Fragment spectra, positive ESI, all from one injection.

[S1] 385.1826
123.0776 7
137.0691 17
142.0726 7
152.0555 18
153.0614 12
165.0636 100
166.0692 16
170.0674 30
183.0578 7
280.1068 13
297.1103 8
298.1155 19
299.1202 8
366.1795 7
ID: Ion formula C17H30NaO8+; adduct and structure open. A better scan would help confirm this. Much of the strong signal is not assigned to this ion. Retention 3.4 min.

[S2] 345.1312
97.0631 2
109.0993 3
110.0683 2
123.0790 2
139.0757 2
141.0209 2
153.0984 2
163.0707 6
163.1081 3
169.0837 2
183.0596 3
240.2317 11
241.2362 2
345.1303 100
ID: Tentative composition C17H22NaO6+. Confidence 0.56. Retention 4.1 min.
Peak assignments: 97.0631 C6H9O+ | 109.0993 C8H13+ | 163.0707 C8H12NaO2+ | 163.1081 C9H16NaO+ | 169.0837 C9H13O3+ | 345.1303 C17H22NaO6+ precursor

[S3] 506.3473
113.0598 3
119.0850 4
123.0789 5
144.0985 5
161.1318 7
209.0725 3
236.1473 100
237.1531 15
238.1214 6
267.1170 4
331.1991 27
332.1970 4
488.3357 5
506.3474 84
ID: Likely the lipid LDGTS 19:5 (C29H47NO6, [M+H]+). Confidence 0.74. Retention 4.9 min.
Peak assignments: 161.1318 C12H17+ | 236.1473 C10H22NO5+ | 238.1214 C16H16NO+ | 488.3357 C29H46NO5+ (loss of H2O) | 506.3474 C29H48NO6+ precursor

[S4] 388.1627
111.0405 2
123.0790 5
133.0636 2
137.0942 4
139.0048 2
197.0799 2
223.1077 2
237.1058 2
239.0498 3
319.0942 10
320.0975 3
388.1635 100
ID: [M+Na]+ of C21H23N3O3; probably Brevianamide A, CC1(C)C2CC34CCCN3C(=O)C2(CC12Nc1ccccc1C2=O)N=C4O or a near isomer. Another ion of the same compound would help confirm this. Confidence 0.72. Retention 3.5 min.
Peak assignments: 111.0405 C4H8NaO2+ | 133.0636 C9H9O+ | 137.0942 C9H13O+ | 388.1635 C21H23N3NaO3+ precursor

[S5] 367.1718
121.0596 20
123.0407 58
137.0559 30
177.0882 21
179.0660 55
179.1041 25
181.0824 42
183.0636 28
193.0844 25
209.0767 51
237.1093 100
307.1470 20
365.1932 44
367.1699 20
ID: Ion C17H28NaO7+, likely [M+Na]+ of C17H28O7; structure open. A better scan would help confirm this. Confidence 0.72. Retention 7.6 min.
Peak assignments: 179.0660 C8H12NaO3+ | 193.0844 C11H13O3+ | 307.1470 C15H24NaO5+ (loss of C2H4O2) | 367.1699 C17H28NaO7+ precursor

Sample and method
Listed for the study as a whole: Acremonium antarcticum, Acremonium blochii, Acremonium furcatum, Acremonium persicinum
Acquired on: impact HD
Preparation in this study: Fungi grown on Cheerios-based medium, extracted, analysed by LC-MS/MS on a Bruker impact HD QTOF.
Method: LC-MS/MS, Bruker impact HD
Medium: Cheerios-based medium
Project: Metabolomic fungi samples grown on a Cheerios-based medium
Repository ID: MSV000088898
